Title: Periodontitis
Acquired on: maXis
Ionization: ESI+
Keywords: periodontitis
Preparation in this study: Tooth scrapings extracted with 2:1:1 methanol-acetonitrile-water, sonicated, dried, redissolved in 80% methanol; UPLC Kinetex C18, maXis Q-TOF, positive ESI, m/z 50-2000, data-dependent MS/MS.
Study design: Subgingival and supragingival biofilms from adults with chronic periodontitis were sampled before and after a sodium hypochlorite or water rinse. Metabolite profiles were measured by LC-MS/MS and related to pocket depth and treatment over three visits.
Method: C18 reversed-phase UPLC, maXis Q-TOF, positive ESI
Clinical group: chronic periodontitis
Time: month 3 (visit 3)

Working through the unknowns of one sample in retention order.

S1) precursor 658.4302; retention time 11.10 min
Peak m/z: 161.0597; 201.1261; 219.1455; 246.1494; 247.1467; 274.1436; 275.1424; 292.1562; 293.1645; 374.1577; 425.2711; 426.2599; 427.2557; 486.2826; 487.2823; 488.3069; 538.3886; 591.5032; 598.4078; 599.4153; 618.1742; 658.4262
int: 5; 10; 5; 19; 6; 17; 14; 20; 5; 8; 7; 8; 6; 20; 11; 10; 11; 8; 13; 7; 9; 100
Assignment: Losses from the precursor: C2H4O2 to 598.4078. Formula candidates: C38H60NO8+ (score 0.22, explains 86%).

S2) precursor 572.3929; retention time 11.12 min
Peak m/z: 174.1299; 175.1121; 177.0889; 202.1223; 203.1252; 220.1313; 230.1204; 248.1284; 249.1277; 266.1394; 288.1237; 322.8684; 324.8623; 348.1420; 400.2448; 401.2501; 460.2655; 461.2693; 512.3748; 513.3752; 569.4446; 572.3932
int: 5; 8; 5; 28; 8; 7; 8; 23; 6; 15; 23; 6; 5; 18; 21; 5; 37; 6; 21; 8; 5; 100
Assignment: Losses from the precursor: C2H4O2 to 512.3748.

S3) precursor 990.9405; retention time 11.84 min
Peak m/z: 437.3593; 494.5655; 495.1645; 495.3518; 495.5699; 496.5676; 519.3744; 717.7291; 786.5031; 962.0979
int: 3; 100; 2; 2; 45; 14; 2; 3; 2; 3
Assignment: Tentative composition C63H124NO6+. Estimated probability 0.59.
Peak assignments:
- m/z 494.5655 C34H72N+
